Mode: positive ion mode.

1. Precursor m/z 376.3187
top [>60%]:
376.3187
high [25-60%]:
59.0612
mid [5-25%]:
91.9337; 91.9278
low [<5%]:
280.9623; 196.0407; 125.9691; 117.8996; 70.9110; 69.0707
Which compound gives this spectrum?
Small ions: 69.0707 C5H9+, 59.0612 C2H7N2+. No confident formula. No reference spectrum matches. Elutes at 244 s.

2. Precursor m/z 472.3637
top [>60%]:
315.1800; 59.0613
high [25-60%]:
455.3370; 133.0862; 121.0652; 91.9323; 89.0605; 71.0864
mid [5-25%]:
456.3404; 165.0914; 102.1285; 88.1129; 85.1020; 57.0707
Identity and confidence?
C26H50NO6+; most likely C26H46O6 as [M+NH4]+. No structure assigned. Elutes at 244 s.
Peak formulas, by exact mass: m/z 57.0707 C4H9+; m/z 71.0864 C5H11+; m/z 85.1020 C6H13+; m/z 121.0652 C8H9O+; m/z 165.0914 C10H13O2+; m/z 315.1800 C16H27O6+; m/z 455.3370 C26H47O6+ loss of NH3

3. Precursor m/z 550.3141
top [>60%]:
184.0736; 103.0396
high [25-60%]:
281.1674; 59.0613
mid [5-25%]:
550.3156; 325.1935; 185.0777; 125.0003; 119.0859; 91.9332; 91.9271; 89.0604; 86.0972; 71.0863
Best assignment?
Ion formula probably C26H49NO9P+. Elutes at 243 s.
Peak formulas, by exact mass: m/z 71.0863 C5H11+; m/z 86.0972 C5H12N+; m/z 89.0604 C4H9O2+; m/z 103.0396 C4H7O3+; m/z 119.0859 C9H11+; m/z 125.0003 C2H6O4P+; m/z 184.0736 C5H15NO4P+; m/z 325.1935 C18H30O3P+; m/z 550.3156 precursor

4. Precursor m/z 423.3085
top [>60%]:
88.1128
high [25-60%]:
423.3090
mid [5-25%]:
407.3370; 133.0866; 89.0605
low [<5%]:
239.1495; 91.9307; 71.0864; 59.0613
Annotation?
Small ions: 89.0605 C4H9O2+, 88.1128 C5H14N+. No confident formula. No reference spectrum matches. Elutes at 246 s.

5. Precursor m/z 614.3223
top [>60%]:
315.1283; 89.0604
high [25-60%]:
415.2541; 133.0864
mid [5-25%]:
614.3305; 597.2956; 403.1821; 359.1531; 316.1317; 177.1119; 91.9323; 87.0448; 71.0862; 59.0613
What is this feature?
Precursor loses NH3 to 597.2956. Small ions: 89.0604 C4H9O2+, 87.0448 C4H7O2+, 71.0862 C5H11+, 59.0613 C2H7N2+. Often a marker: 89.0604 (polyethylene glycol unit); isomers are possible. No confident formula. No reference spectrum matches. Elutes at 245 s.

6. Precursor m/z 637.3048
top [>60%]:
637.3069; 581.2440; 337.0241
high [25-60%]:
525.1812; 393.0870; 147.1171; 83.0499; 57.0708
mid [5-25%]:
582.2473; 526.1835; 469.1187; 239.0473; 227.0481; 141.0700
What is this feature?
Ion formula probably C33H51O8P2+. Elutes at 245 s.
Peak formulas, by exact mass: m/z 57.0708 C4H9+; m/z 83.0499 C5H7O+; m/z 141.0700 C11H9+; m/z 147.1171 C11H15+; m/z 227.0481 C10H12O4P+; m/z 393.0870 C15H23O8P2+; m/z 469.1187 C21H27O8P2+; m/z 525.1812 C25H35O8P2+; m/z 581.2440 C29H43O8P2+ loss of C4H8; m/z 637.3069 precursor

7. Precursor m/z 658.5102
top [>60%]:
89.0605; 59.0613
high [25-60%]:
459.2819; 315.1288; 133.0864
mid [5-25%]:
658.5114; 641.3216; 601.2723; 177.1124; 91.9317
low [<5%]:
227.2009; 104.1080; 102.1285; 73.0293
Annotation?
C33H72NO11+; most likely C33H68O11 as [M+NH4]+. No structure assigned. Likely class: Organooxygen compounds. Elutes at 244 s.
Ranked candidates for C33H68O11 [M+NH4]+: C13-Alcohol-10-ethoxylate, CCCCCCCCCCCCCOCCOCCOCCOCCOCCOCCOCCOCCOCCOCCO, p=0.23; CCCCCCCCCCCC(C)OCCOCCOCCOCCOCCOCCOCCOCCOCCOCCO, p=0.16; something else, p=0.61
Peak formulas, by exact mass: m/z 73.0293 C3H5O2+; m/z 89.0605 C4H9O2+; m/z 133.0864 C6H13O3+; m/z 177.1124 C8H17O4+; m/z 227.2009 C14H27O2+; m/z 315.1288 C11H23O10+; m/z 459.2819 C20H43O11+; m/z 658.5114 precursor

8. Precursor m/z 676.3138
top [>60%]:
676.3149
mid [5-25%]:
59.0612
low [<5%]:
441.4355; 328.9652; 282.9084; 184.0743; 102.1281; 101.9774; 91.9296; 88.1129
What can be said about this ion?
Ion formula probably C33H53NNaO8P2+. Another ion of the same compound would help confirm this. Elutes at 244 s.

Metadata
Organism: Homo sapiens
Mass spectrometer: Q-Exactive
Study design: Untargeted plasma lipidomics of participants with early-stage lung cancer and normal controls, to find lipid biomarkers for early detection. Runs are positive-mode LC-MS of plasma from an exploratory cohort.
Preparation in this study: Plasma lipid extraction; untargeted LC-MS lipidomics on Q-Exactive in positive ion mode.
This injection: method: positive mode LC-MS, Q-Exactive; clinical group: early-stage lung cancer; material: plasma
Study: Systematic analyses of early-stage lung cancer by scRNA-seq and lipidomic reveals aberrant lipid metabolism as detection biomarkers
